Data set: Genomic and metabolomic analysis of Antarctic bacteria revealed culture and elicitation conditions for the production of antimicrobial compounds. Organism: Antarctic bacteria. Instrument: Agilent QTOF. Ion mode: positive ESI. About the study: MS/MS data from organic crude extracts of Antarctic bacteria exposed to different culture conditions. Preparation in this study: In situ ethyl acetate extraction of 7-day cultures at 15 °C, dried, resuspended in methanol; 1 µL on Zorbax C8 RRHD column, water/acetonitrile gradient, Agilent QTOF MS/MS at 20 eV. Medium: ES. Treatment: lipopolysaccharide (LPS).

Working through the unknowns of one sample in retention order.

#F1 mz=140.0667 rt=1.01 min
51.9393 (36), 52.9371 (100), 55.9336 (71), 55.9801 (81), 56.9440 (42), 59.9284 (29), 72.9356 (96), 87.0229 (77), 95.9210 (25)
Best ion formula, uncertain: C5H11NNaO2+. This ion alone may not settle the call. Some main peaks are unassigned, so the spectrum may be mixed.

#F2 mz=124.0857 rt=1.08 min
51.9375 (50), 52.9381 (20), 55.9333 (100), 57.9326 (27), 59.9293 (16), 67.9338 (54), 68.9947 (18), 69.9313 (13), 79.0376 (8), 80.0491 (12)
Reads as inorganic or metal-containing ion. Estimated probability 0.80.

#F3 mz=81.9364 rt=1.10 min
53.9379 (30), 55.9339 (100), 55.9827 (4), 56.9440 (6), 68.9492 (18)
Reads as inorganic or metal-containing ion. Estimated probability 0.80.

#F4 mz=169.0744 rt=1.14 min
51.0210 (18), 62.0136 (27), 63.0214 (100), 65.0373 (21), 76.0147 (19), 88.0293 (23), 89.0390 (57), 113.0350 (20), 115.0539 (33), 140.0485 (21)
[M+H]+ of C11H8N2; best candidate, uncertain: Norharman, c1ccc2c(c1)[nH]c1cnccc12. Estimated probability 0.52.
Candidates for C11H8N2 [M+H]+, with the chance of each: 0.52 Norharman, c1ccc2c(c1)[nH]c1cnccc12; 0.04 C1=Cc2c[nH]c3cccc(c23)C=N1; 0.44 not listed
Annotated peaks: m/z 63.0214 C5H3+; m/z 65.0373 C5H5+; m/z 89.0390 C7H5+; m/z 115.0539 C9H7+; m/z 140.0485 C10H6N+

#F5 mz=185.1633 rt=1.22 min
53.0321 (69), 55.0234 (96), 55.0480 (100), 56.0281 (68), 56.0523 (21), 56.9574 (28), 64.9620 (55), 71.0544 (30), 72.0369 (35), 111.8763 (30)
Best ion formula, uncertain: C10H21N2O+. This scan alone may not settle the call. Some main peaks are unassigned, so the spectrum may be mixed.

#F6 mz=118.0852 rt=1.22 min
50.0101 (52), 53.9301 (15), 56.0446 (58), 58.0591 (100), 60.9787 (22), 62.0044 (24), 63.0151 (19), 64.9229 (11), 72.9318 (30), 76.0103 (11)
Best ion formula, uncertain: C5H12NO2+. This scan alone may not settle the call. Some main peaks are unassigned, so the spectrum may be mixed.

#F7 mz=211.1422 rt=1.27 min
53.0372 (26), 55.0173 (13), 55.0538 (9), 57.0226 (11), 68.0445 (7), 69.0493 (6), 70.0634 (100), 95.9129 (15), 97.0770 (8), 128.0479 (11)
Tentatively Cyclo(proline-leucine), CC(C)CC1NC(=O)C2CCCN2C1=O or a related isomer (C11H18N2O2, [M+H]+). Class: Carboxylic acids and derivatives. Estimated probability 0.55.
Candidates for C11H18N2O2 [M+H]+, with the chance of each: 0.55 Cyclo(proline-leucine), CC(C)CC1NC(=O)C2CCCN2C1=O; 0.45 not listed
Annotated peaks: m/z 53.0372 C4H5+; m/z 55.0173 C3H3O+; m/z 55.0538 C4H7+; m/z 70.0634 C4H8N+; m/z 97.0770 C5H9N2+

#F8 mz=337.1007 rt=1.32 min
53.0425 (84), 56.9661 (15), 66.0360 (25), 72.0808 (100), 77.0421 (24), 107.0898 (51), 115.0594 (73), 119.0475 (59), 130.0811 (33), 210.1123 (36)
Low-mass fragments fit 72.0808 C4H10N+.

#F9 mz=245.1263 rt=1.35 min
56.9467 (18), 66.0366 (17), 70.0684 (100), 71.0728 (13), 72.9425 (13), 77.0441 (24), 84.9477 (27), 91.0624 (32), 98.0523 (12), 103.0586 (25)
Best ion formula, uncertain: C14H17N2O2+. This scan alone may not settle the call. Some main peaks are unassigned, so the spectrum may be mixed.

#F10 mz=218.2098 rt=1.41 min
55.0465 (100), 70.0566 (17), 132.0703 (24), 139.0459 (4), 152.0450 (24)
Best ion formula, uncertain: C12H28NO2+. This scan alone may not settle the call. Some main peaks are unassigned, so the spectrum may be mixed.

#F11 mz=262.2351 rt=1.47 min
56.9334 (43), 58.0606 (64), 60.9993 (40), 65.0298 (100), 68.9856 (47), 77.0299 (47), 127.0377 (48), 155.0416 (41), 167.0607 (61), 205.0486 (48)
Composition C14H32NO3+; not identified further. This scan alone may not settle the call. Some main peaks are unassigned, so the spectrum may be mixed.

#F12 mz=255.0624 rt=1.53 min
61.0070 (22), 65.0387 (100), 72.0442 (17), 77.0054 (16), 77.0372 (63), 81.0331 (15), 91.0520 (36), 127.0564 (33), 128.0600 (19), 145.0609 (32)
Tentatively Daidzein, O=c1c(-c2ccc(O)cc2)coc2cc(O)ccc12 or a related isomer (C15H10O4, [M+H]+). Some main peaks are unassigned, so the spectrum may be mixed.

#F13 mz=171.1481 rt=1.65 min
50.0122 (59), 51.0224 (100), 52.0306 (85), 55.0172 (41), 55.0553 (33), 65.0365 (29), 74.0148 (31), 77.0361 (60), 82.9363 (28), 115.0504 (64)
Best ion formula, uncertain: C9H19N2O+. This scan alone may not settle the call.

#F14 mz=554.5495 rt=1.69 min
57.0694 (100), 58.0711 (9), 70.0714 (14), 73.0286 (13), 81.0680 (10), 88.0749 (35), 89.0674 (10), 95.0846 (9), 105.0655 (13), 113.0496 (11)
Best ion formula, uncertain: C35H72NO3+. This scan alone may not settle the call. Estimated probability 0.86.
Annotated peaks: m/z 57.0694 C4H9+; m/z 73.0286 C3H5O2+; m/z 81.0680 C6H9+; m/z 95.0846 C7H11+

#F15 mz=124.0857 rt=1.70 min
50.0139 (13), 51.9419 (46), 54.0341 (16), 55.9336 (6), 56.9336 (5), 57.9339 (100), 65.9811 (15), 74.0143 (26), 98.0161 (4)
Reads as inorganic or metal-containing ion. This scan alone may not settle the call. Estimated probability 0.76.

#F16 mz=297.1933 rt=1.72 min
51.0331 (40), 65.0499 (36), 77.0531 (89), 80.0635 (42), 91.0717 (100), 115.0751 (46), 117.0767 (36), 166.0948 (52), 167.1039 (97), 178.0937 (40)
Best ion formula, uncertain: C19H25N2O+. This scan alone may not settle the call. Some main peaks are unassigned, so the spectrum may be mixed.

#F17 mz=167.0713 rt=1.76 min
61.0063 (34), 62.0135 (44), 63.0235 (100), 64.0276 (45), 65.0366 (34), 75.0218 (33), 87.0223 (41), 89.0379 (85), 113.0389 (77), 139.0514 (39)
Neutral losses: 3 H2O to 113.0389. Low-mass fragments fit 113.0389 C9H5+, 63.0235 C5H3+. Ranked ion formulas (unconfirmed): C9H11O3+, score 0.41.

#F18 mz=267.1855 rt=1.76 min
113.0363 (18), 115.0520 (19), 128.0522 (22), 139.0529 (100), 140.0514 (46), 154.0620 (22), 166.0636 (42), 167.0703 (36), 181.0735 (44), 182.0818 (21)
Likely calcium adduct ion: CaC14H29NO+. Estimated probability 0.55.

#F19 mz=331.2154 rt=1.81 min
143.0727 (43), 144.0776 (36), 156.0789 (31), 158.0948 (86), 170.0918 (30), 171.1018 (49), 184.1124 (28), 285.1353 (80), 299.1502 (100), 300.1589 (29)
Best ion formula, uncertain: C23H27N2+. Some main peaks are unassigned, so the spectrum may be mixed.

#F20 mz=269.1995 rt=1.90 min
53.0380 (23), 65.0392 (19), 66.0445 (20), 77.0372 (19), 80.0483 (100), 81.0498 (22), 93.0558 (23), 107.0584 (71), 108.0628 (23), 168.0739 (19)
C18H25N2+; most likely C18H24N2 as [M+H]+. No structure assigned. This scan alone may not settle the call. Estimated probability 0.93.
Candidates for C18H24N2 [M+H]+, with the chance of each: 0.22 6PPD, CC(C)CC(C)Nc1ccc(Nc2ccccc2)cc1; 0.11 4-N-hexan-2-yl-1-N-phenylbenzene-1,4-diamine, CCCCC(C)Nc1ccc(Nc2ccccc2)cc1; 0.67 not listed
Annotated peaks: m/z 53.0380 C4H5+; m/z 65.0392 C5H5+; m/z 77.0372 C6H5+; m/z 80.0483 C5H6N+; m/z 107.0584 C6H7N2+

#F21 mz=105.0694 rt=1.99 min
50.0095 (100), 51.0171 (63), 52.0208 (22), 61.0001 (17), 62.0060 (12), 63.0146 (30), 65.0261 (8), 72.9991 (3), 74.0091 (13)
Composition C8H9+; not identified further. Some main peaks are unassigned, so the spectrum may be mixed.

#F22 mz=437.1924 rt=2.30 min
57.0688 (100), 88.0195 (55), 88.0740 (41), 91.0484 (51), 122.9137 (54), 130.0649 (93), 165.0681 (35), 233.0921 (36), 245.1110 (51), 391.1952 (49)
Best ion formula, uncertain: C24H30NaO6+. This scan alone may not settle the call. Some main peaks are unassigned, so the spectrum may be mixed.

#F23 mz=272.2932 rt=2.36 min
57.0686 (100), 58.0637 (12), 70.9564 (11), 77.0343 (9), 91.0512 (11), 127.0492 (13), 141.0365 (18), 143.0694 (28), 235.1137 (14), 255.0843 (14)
Best ion formula, uncertain: C17H38NO+. This scan alone may not settle the call. Estimated probability 0.76.
Annotated peaks: m/z 57.0686 C4H9+; m/z 58.0637 C3H8N+

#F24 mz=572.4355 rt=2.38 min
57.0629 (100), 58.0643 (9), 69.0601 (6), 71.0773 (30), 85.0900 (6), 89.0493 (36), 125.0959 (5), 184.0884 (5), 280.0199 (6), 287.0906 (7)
Composition C28H62NO10+; not identified further. This scan alone may not settle the call. Some main peaks are unassigned, so the spectrum may be mixed.

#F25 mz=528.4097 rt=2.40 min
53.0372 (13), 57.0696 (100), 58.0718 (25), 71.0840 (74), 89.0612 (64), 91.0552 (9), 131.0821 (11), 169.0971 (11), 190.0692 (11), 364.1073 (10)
Tentatively CCCCCCCCCCOCCOCCOCCOCCOCCOCCOCCOCCO or a related isomer (C26H54O9, [M+NH4]+). This scan alone may not settle the call. Estimated probability 0.62.
Candidates for C26H54O9 [M+NH4]+, with the chance of each: 0.62 CCCCCCCCCCOCCOCCOCCOCCOCCOCCOCCOCCO; 0.38 not listed
Annotated peaks: m/z 53.0372 C4H5+; m/z 57.0696 C4H9+; m/z 71.0840 C5H11+; m/z 91.0552 C7H7+; m/z 190.0692 C7H12NO5+

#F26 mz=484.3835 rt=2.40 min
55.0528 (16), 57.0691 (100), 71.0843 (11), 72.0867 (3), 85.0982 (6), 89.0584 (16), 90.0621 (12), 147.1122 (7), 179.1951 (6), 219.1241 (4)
C24H54NO8+; most likely C24H50O8 as [M+NH4]+. No structure assigned. Estimated probability 0.90.
Candidates for C24H50O8 [M+NH4]+, with the chance of each: 0.50 CCCCCCCCCCOCCOCCOCCOCCOCCOCCOCCO; 0.05 CC(C)CCCCCCCOCCOCCOCCOCCOCCOCCOCCO; 0.04 CCCCCCCCOCCOCCOCCOCCOCCOCCOCCOCC; 0.41 not listed
Annotated peaks: m/z 55.0528 C4H7+; m/z 57.0691 C4H9+; m/z 71.0843 C5H11+; m/z 89.0584 C4H9O2+

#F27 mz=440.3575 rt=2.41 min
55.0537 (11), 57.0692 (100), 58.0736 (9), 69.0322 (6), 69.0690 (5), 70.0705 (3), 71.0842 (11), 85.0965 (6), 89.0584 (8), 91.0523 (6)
C22H50NO7+; most likely C22H46O7 as [M+NH4]+. No structure assigned. Class: Organooxygen compounds. Estimated probability 0.83.
Candidates for C22H46O7 [M+NH4]+, with the chance of each: 0.50 CCCCCCCCCCOCCOCCOCCOCCOCCOCCO; 0.50 not listed
Annotated peaks: m/z 55.0537 C4H7+; m/z 57.0692 C4H9+; m/z 69.0322 C4H5O+; m/z 69.0690 C5H9+; m/z 71.0842 C5H11+; m/z 89.0584 C4H9O2+

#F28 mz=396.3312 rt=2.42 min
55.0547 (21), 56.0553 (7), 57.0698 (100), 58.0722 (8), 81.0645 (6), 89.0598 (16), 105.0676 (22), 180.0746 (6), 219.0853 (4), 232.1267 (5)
Best ion formula, uncertain: C20H46NO6+. Estimated probability 0.68.
Candidates for C20H42O6 [M+NH4]+, with the chance of each: 0.16 2-[2-[2-[2-(2-decoxyethoxy)ethoxy]ethoxy]ethoxy]ethanol, CCCCCCCCCCOCCOCCOCCOCCOCCO; 0.06 CCCCC(CC)CCCOCCOCCOCCOCCOCCO; 0.04 CCCCCCC(C)CCOCCOCCOCCOCCOCCO; 0.74 not listed
Annotated peaks: m/z 55.0547 C4H7+; m/z 57.0698 C4H9+; m/z 89.0598 C4H9O2+

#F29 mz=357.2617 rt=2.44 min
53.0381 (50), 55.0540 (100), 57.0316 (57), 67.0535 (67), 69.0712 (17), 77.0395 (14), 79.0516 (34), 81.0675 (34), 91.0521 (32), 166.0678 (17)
C20H37O5+; most likely C20H36O5 as [M+H]+. No structure assigned. This scan alone may not settle the call. Estimated probability 0.71.
Annotated peaks: m/z 53.0381 C4H5+; m/z 55.0540 C4H7+; m/z 67.0535 C5H7+; m/z 69.0712 C5H9+; m/z 77.0395 C6H5+

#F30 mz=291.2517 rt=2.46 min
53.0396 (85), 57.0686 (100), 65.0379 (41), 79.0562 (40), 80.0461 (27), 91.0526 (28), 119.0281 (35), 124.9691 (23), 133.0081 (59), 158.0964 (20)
Best ion formula, uncertain: C16H35O4+. This scan alone may not settle the call. Estimated probability 0.73.
Annotated peaks: m/z 53.0396 C4H5+; m/z 57.0686 C4H9+; m/z 65.0379 C5H5+; m/z 91.0526 C7H7+

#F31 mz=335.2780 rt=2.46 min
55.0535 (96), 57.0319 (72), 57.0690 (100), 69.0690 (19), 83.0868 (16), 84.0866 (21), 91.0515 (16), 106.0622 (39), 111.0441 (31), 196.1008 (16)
C18H39O5+; most likely C18H38O5 as [M+H]+. No structure assigned. Class: Organooxygen compounds. This scan alone may not settle the call. Estimated probability 0.92.
Candidates for C18H38O5 [M+H]+, with the chance of each: 0.42 2-[2-[2-(2-decoxyethoxy)ethoxy]ethoxy]ethanol, CCCCCCCCCCOCCOCCOCCOCCO; 0.05 2-[2-[2-[2-(3-methylnonoxy)ethoxy]ethoxy]ethoxy]ethanol, CCCCCCC(C)CCOCCOCCOCCOCCO; 0.53 not listed
Annotated peaks: m/z 55.0535 C4H7+; m/z 57.0319 C3H5O+; m/z 57.0690 C4H9+; m/z 69.0690 C5H9+; m/z 83.0868 C6H11+; m/z 111.0441 C6H7O2+

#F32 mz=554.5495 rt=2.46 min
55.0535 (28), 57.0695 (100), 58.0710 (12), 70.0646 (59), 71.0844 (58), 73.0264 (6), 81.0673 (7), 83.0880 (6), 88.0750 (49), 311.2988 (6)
Best ion formula, uncertain: C35H72NO3+. Estimated probability 0.88.
Annotated peaks: m/z 55.0535 C4H7+; m/z 57.0695 C4H9+; m/z 71.0844 C5H11+

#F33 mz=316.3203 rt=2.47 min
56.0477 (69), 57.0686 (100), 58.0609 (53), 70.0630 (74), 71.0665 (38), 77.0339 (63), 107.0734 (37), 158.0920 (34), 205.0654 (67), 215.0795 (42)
C19H42NO2+; most likely C19H41NO2 as [M+H]+. No structure assigned. Some main peaks are unassigned, so the spectrum may be mixed.

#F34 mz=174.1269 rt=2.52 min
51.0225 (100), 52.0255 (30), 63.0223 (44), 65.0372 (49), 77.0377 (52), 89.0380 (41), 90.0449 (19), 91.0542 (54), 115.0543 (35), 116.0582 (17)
[M+H]+ of C12H15N; best candidate, uncertain: 2,2,4-Trimethyl-1,2-dihydroquinoline, CC1=CC(C)(C)Nc2ccccc21. Estimated probability 0.55.
Candidates for C12H15N [M+H]+, with the chance of each: 0.55 2,2,4-Trimethyl-1,2-dihydroquinoline, CC1=CC(C)(C)Nc2ccccc21; 0.45 not listed
Annotated peaks: m/z 51.0225 C4H3+; m/z 63.0223 C5H3+; m/z 65.0372 C5H5+; m/z 77.0377 C6H5+; m/z 89.0380 C7H5+; m/z 91.0542 C7H7+; m/z 115.0543 C9H7+
